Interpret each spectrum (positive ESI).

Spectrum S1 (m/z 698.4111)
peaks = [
    (105.0700, 14, "C8H9+"),
    (135.0802, 13, "C9H11O+"),
    (141.0909, 22, "C8H13O2+"),
    (145.1010, 23, "C11H13+"),
    (147.1170, 52, "C11H15+"),
    (171.1170, 14, "C13H15+"),
    (175.1124, 13, "C12H15O+"),
    (187.1113, 15, "C13H15O+"),
    (189.1274, 49, "C13H17O+"),
    (305.1905, 13, "C22H25O+"),
    (323.1999, 15, "C22H27O2+"),
    (397.2372, 25),
    (405.2800, 23),
    (423.2891, 24),
    (447.2909, 30),
    (465.3006, 71),
    (483.3109, 100),
    (501.3214, 38, "C30H45O6+")
]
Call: Composition C36H60NO12+; not identified further. Confidence 0.99. Eluted at 199 s.

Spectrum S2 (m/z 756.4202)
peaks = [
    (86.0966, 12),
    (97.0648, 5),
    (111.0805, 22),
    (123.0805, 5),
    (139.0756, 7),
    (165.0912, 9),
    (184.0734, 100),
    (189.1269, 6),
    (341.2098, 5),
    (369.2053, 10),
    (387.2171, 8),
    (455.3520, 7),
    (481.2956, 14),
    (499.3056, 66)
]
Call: By mass alone: 123.0805 C8H11O+, 111.0805 C7H11O+, 86.0966 C5H12N+. Eluted at 194 s.

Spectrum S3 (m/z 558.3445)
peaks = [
    (85.0285, 21, "C4H5O2+"),
    (95.0492, 17, "C6H7O+"),
    (97.0648, 11, "C6H9O+"),
    (105.0183, 23, "C3H5O4+"),
    (111.0805, 19, "C7H11O+"),
    (123.0804, 14, "C8H11O+"),
    (127.0389, 27, "C6H7O3+"),
    (135.0804, 12, "C9H11O+"),
    (137.0961, 12, "C9H13O+"),
    (148.1121, 30, "C10H14N+"),
    (149.0962, 14, "C10H13O+"),
    (161.0962, 14, "C11H13O+"),
    (166.1228, 17, "C10H16NO+"),
    (175.1118, 12, "C12H15O+"),
    (480.3109, 28, "C30H42NO4+ (C2H6O3 lost)"),
    (481.2950, 32, "C30H41O5+ (C2H7NO2 lost)"),
    (498.3215, 100, "C30H44NO5+ (C2H4O2 lost)"),
    (540.3325, 13, "C32H46NO6+ (H2O lost)")
]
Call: Tentatively CC(=O)OC(C)(C)C=CC(=O)C(C)(O)C1C(O)CC2(C)C3CC=C4C(CC(N)C(=O)C4(C)C)C3(C)C(=O)CC12C (C32H47NO7, [M+H]+). Class: Steroids and steroid derivatives. Confidence 0.69. Eluted at 191 s.
Candidates for C32H47NO7 [M+H]+, with the chance of each: CC(=O)OC(C)(C)C=CC(=O)C(C)(O)C1C(O)CC2(C)C3CC=C4C(CC(N)C(=O)C4(C)C)C3(C)C(=O)CC12C 0.69; something else 0.31

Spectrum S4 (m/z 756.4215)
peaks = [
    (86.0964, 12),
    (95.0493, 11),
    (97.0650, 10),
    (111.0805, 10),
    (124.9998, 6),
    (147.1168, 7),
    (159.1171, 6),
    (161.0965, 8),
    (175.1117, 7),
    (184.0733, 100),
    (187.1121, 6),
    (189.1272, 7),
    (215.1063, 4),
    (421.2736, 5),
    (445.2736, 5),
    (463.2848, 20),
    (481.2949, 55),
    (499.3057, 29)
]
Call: By mass alone: 159.1171 C12H15+, 147.1168 C11H15+, 111.0805 C7H11O+, 97.0650 C6H9O+, 95.0493 C6H7O+, 86.0964 C5H12N+. Eluted at 205 s.

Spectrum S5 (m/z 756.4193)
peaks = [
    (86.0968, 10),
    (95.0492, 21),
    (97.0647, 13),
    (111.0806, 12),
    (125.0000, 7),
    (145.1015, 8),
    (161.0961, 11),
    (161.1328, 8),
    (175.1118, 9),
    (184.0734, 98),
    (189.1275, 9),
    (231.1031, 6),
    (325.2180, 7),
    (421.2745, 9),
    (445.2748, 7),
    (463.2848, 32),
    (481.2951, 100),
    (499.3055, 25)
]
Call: By mass alone: 161.1328 C12H17+, 145.1015 C11H13+, 111.0806 C7H11O+, 97.0647 C6H9O+, 95.0492 C6H7O+, 86.0968 C5H12N+. Eluted at 200 s.

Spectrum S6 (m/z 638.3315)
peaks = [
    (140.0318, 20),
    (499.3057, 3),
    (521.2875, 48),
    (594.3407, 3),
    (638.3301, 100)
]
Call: Tentative formulas, best first: C36H48NO9+ (score 0.48, explains 87%). Eluted at 187 s.

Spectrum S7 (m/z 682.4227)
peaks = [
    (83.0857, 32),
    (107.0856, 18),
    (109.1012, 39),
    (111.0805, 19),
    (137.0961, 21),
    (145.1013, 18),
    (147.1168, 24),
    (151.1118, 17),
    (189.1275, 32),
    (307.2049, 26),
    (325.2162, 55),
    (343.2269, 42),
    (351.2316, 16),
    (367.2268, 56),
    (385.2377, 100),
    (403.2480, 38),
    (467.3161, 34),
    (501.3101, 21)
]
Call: Tentative formulas, best first: C42H56N3O5+ (score 0.08, explains 100%). By mass alone: 151.1118 C10H15O+, 147.1168 C11H15+, 145.1013 C11H13+, 137.0961 C9H13O+, 111.0805 C7H11O+, 109.1012 C8H13+, 107.0856 C8H11+, 83.0857 C6H11+. Eluted at 202 s.

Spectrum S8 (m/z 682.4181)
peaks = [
    (85.0648, 11, "C5H9O+"),
    (95.0856, 10, "C7H11+"),
    (109.1016, 11, "C8H13+"),
    (119.0859, 9, "C9H11+"),
    (121.1011, 11),
    (135.0807, 41, "C9H11O+"),
    (137.0961, 18, "C9H13O+"),
    (149.0963, 19, "C10H13O+"),
    (221.1539, 10, "C14H21O2+"),
    (309.2209, 28, "C22H29O+"),
    (327.2326, 21, "C22H31O2+"),
    (351.2334, 39, "C24H31O2+"),
    (367.2295, 10, "C27H29N+•"),
    (369.2427, 100, "C24H33O3+"),
    (385.2372, 18, "C24H33O4+"),
    (465.2629, 9),
    (467.3144, 11),
    (495.2765, 16)
]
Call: C36H60NO11+; most likely C36H56O11 as [M+NH4]+. No structure assigned. A better scan would help confirm this. Confidence 0.80. Eluted at 189 s.

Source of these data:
Source: Cucumis melo
MS platform: Q Exactive
Material: root, start section
Time: 5 days
Treatment: Pseudomonas 1606 plus Bacillus FZB42
Project: bacterized roots
Keywords: Bacterized melon roots
Repository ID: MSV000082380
